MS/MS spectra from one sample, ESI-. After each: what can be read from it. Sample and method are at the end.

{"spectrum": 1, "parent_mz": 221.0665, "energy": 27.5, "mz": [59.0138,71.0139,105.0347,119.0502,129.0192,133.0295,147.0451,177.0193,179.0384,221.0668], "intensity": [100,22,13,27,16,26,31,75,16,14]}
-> C8H13O7-; most likely C8H14O7 as [M-H]-. No structure assigned.

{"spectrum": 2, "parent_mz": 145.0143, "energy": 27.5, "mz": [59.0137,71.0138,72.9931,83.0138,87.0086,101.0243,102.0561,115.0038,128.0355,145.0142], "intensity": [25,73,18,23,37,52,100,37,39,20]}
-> The ion is C5H5O5-.
Peak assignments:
- 59.0137 C2H3O2-
- 71.0138 C3H3O2-
- 72.9931 C2HO3-
- 83.0138 C4H3O2-
- 87.0086 C3H3O3-
- 101.0243 C4H5O3-
- 115.0038 C4H3O4-
- 145.0142 C5H5O5- (precursor)

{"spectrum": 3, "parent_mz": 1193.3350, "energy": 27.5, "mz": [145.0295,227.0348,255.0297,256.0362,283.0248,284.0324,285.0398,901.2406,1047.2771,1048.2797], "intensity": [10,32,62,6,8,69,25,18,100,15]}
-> [M-H]- of C57H62O28; a weak lead is CC1OC(Oc2cc(O)c3c(=O)c(OC4OC(C)C(O)C(OC5OC(COC(=O)C=Cc6ccc(O)cc6)C(O)C(O)C5O)C4OC4OC(COC(=O)C=Cc5ccc(O)cc5)C(O)C(O)C4O)c(-c4ccc(O)cc4)oc3c2)C(O)C(O)C1O or something close to it. Likely class: Flavonoids.
Peak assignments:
- 145.0295 C9H5O2-
- 227.0348 C13H7O4-
- 284.0324 C15H8O6-•
- 901.2406 C42H45O22-
- 1047.2771 C51H51O24-
Candidates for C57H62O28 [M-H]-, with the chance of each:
- 0.68 CC1OC(Oc2cc(O)c3c(=O)c(OC4OC(C)C(O)C(OC5OC(COC(=O)C=Cc6ccc(O)cc6)C(O)C(O)C5O)C4OC4OC(COC(=O)C=Cc5ccc(O)cc5)C(O)C(O)C4O)c(-c4ccc(O)cc4)oc3c2)C(O)C(O)C1O
- 0.32 not listed

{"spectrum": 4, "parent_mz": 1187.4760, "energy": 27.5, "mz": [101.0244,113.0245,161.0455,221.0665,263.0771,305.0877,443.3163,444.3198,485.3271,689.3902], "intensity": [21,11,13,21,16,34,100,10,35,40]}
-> Low-mass fragments fit 113.0245 C5H5O3-, 101.0244 C4H5O3-.

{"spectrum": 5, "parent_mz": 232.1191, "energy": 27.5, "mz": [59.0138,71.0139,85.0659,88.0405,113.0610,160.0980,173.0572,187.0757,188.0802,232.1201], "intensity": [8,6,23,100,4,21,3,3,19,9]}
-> C10H18NO5-; most likely C10H19NO5 as [M-H]-. No structure assigned.
Peak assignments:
- 59.0138 C2H3O2-
- 71.0139 C3H3O2-
- 85.0659 C5H9O-
- 88.0405 C3H6NO2-
- 160.0980 C7H14NO3-
- 232.1201 C10H18NO5- (precursor)
Candidates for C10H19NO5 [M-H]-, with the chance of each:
- 0.24 CC(C)(CCO)C(O)C(=O)NCCC(=O)O
- 0.05 CC(O)C(C)(C)C(O)C(=O)NCCC(=O)O
- 0.05 CCC(C)(CO)C(O)C(=O)NCCC(=O)O (in silico)
- 0.66 not listed

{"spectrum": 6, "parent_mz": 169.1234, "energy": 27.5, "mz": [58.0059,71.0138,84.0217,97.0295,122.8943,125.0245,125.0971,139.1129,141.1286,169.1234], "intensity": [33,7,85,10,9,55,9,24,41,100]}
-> Tentatively the lipid FA 10:1 (C10H18O2, [M-H]-).
Peak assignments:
- 71.0138 C3H3O2-
- 97.0295 C5H5O2-
- 125.0971 C8H13O-
- 139.1129 C9H15O-
- 141.1286 C9H17O-
- 169.1234 C10H17O2- (precursor)

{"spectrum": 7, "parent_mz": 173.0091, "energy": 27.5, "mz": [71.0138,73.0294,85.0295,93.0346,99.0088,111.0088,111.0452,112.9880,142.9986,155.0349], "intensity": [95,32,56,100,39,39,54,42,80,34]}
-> The ion is C6H5O6-.
Peak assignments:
- 71.0138 C3H3O2-
- 73.0294 C3H5O2-
- 85.0295 C4H5O2-
- 99.0088 C4H3O3-
- 111.0088 C5H3O3-
- 112.9880 C4HO4-
- 142.9986 C5H3O5-

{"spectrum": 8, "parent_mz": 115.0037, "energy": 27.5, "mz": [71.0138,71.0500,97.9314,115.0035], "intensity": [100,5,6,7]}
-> [M-H]- of C4H4O4, probably Fumaric acid, O=C(O)C=CC(=O)O.
Peak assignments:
- 71.0138 C3H3O2-
- 115.0035 C4H3O4- (precursor)
Candidates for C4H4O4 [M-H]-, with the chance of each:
- 0.81 Fumaric acid, O=C(O)C=CC(=O)O
- 0.19 not listed

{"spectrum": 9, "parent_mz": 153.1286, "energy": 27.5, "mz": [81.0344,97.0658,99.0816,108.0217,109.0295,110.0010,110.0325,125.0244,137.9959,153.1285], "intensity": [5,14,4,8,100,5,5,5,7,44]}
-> C10H17O-; most likely C10H18O as [M-H]-. No structure assigned. Some main peaks are unassigned, so the spectrum may be mixed.

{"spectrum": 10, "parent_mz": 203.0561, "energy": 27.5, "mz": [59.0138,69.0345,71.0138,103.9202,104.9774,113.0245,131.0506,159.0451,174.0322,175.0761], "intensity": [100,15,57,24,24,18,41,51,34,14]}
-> The ion is C8H11O6-.

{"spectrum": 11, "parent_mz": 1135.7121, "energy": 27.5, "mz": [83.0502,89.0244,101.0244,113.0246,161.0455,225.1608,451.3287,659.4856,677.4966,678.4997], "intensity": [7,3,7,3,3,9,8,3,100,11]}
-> Low-mass fragments fit 101.0244 C4H5O3-, 83.0502 C5H7O-.

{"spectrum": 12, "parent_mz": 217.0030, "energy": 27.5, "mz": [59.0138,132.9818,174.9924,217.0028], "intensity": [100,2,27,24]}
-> Losses from the precursor: C2H2O to 174.9924. Low-mass fragments fit 59.0138 C2H3O2-. Candidate ion formulas, none certain: C4H11O6P2- (score 0.11, explains 49%).

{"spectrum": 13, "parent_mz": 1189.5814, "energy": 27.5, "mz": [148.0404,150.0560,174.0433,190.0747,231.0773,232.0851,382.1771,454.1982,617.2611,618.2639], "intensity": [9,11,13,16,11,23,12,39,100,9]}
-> Low-mass fragments fit 150.0560 C8H8NO2-, 148.0404 C8H6NO2-.

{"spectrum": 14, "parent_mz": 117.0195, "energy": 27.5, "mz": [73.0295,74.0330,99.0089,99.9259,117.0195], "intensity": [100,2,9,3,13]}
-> [M-H]- of C4H6O4, probably Succinic acid, O=C(O)CCC(=O)O.
Peak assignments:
- 73.0295 C3H5O2-
- 99.0089 C4H3O3-
- 117.0195 C4H5O4- (precursor)
Candidates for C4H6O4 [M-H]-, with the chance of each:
- 0.73 Succinic acid, O=C(O)CCC(=O)O
- 0.27 not listed

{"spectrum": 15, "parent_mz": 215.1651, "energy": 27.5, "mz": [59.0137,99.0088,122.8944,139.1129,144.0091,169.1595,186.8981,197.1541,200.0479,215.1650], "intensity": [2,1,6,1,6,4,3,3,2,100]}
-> Tentative composition C12H23O3-.

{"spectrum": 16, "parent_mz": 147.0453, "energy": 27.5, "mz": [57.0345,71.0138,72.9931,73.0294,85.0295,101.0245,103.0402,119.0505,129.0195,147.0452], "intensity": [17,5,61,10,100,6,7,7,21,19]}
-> The ion is C9H7O2-.

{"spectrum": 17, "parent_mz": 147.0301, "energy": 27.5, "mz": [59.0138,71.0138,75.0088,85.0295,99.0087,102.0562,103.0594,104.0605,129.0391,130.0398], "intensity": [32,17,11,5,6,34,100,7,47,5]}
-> C5H7O5-; most likely C5H8O5 as [M-H]-. No structure assigned. Some main peaks are unassigned, so the spectrum may be mixed.

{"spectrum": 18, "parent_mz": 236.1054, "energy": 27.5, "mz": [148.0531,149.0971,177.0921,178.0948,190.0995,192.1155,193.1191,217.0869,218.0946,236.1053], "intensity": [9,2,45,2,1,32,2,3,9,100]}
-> Losses from the precursor: H2O to 218.0946, CO2 to 192.1155.

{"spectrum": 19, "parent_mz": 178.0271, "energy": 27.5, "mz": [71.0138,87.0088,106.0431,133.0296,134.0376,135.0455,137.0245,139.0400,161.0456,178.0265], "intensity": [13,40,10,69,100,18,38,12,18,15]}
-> Losses from the precursor: CO2 to 134.0376. Low-mass fragments fit 137.0245 C7H5O3-, 87.0088 C3H3O3-, 71.0138 C3H3O2-. Possible markers: 137.0245 (hydroxybenzoate).

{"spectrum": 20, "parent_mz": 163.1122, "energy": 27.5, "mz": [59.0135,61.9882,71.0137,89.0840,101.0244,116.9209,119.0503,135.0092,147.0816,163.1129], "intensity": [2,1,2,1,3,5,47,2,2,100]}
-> C11H15O-; most likely C11H16O as [M-H]-. No structure assigned.
Peak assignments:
- 119.0503 C8H7O-
- 147.0816 C10H11O-
- 163.1129 C11H15O- (precursor)
Candidates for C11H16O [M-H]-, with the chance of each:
- 0.15 2-(1-Methylbutyl)phenol, CCCC(C)c1ccccc1O
- 0.85 not listed

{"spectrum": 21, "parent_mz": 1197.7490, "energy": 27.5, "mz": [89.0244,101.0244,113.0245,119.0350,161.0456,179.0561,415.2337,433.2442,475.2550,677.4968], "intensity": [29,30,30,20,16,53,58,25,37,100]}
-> Low-mass fragments fit 119.0350 C4H7O4-, 113.0245 C5H5O3-, 101.0244 C4H5O3-, 89.0244 C3H5O3-. Possible markers: 113.0245 (hexuronic acid or hexose fragment), 89.0244 (lactate).

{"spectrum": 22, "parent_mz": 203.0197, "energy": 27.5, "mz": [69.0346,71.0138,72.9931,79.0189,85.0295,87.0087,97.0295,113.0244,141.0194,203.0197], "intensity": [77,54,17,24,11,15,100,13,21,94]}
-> Tentatively Daucic acid, O=C(O)C1=CC(O)C(O)C(C(=O)O)O1 (C7H8O7, [M-H]-).
Peak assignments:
- 69.0346 C4H5O-
- 71.0138 C3H3O2-
- 72.9931 C2HO3-
- 79.0189 C5H3O-
- 85.0295 C4H5O2-
- 87.0087 C3H3O3-
- 97.0295 C5H5O2-
- 113.0244 C5H5O3-
- 141.0194 C6H5O4-
- 203.0197 C7H7O7- (precursor)
Candidates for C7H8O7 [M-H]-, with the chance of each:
- 0.61 Daucic acid, O=C(O)C1=CC(O)C(O)C(C(=O)O)O1
- 0.04 O=C(O)CC(O)C1OC(=O)C(O)=C1O
- 0.35 not listed

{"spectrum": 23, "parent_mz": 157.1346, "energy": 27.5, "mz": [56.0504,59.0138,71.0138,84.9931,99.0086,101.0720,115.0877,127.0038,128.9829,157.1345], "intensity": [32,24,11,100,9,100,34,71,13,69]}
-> C8H17N2O-; most likely C8H18N2O as [M-H]-. No structure assigned.

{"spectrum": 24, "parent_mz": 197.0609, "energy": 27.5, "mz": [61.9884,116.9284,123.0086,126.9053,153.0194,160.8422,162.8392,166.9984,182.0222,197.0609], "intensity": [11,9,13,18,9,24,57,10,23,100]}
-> Tentative composition C13H9O2-. Some main peaks are unassigned, so the spectrum may be mixed.

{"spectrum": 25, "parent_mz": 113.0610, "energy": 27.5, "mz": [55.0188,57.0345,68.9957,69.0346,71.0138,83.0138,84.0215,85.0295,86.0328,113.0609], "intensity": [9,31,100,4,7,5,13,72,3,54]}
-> C6H9O2-; most likely C6H10O2 as [M-H]-. No structure assigned.
Peak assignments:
- 55.0188 C3H3O-
- 57.0345 C3H5O-
- 69.0346 C4H5O-
- 71.0138 C3H3O2-
- 83.0138 C4H3O2-
- 85.0295 C4H5O2-
- 113.0609 C6H9O2- (precursor)
Candidates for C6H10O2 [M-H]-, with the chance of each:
- 0.44 Ethyl methacrylate, C=C(C)C(=O)OCC
- 0.10 Ethyl crotonate, CC=CC(=O)OCC
- 0.09 2-Hexenoic acid, CCCC=CC(=O)O
- 0.07 3-ethoxy-2-methylprop-2-enal, CCOC=C(C)C=O
- 0.30 not listed

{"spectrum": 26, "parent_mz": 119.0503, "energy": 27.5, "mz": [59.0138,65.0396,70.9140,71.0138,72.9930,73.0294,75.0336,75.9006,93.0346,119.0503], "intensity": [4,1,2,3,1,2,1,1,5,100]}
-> C8H7O-; most likely C8H8O as [M-H]-. No structure assigned.

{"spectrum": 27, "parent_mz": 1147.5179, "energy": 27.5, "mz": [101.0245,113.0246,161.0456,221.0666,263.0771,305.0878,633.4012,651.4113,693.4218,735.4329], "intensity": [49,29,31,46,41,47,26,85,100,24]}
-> C54H83O26-; most likely C54H84O26 as [M-H]-. No structure assigned. Likely class: Steroids and steroid derivatives.
Peak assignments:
- 101.0245 C4H5O3-
- 113.0246 C5H5O3-
- 161.0456 C6H9O5-
- 221.0666 C8H13O7-
- 263.0771 C10H15O8-
- 305.0878 C12H17O9-
- 633.4012 C36H57O9-
- 651.4113 C36H59O10-
- 693.4218 C38H61O11-
- 735.4329 C40H63O12-

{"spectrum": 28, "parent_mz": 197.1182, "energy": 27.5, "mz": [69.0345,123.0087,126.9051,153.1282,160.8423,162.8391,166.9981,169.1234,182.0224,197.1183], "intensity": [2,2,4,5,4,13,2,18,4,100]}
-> The ion is C11H17O3-.

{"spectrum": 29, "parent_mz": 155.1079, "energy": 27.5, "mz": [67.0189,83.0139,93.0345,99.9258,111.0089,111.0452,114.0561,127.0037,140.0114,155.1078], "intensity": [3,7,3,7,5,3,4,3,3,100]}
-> C9H15O2-; most likely C9H16O2 as [M-H]-. No structure assigned.

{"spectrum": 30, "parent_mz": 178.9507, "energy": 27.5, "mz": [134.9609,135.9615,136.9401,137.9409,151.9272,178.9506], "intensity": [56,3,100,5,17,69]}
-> Likely inorganic or metal-containing ion.

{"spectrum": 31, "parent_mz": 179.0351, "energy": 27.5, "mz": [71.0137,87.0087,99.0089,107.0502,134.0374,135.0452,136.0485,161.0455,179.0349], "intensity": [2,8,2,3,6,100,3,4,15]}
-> [M-H]- of C9H8O4, probably Caffeic acid, O=C(O)C=Cc1ccc(O)c(O)c1. Likely class: Cinnamic acids and derivatives.
Peak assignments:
- 87.0087 C3H3O3-
- 135.0452 C8H7O2-
- 179.0349 C9H7O4- (precursor)
Candidates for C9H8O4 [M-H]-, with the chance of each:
- 0.87 Caffeic acid, O=C(O)C=Cc1ccc(O)c(O)c1
- 0.13 not listed

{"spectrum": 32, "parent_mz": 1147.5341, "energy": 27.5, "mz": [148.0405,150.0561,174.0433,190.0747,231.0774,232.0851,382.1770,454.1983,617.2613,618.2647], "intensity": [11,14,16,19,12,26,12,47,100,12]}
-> Low-mass fragments fit 150.0561 C8H8NO2-, 148.0405 C8H6NO2-.

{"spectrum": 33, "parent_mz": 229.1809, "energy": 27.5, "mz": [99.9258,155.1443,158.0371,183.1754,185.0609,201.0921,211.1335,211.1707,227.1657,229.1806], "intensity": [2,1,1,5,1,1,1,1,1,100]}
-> The ion is C13H25O3-.

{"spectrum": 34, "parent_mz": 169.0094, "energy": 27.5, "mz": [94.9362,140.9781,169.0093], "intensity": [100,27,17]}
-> [M-H]- of C4H11O3PS, probably CCOP(O)(=S)OCC. Likely class: Carboxylic acids and derivatives.
Peak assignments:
- 140.9781 C2H6O3PS-
- 169.0093 C4H10O3PS- (precursor)
Candidates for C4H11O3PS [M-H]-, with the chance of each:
- 0.77 CCOP(O)(=S)OCC
- 0.23 not listed

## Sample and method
Study organism: Adiantum capillus-veneris
Acquired on: Q Exactive
Data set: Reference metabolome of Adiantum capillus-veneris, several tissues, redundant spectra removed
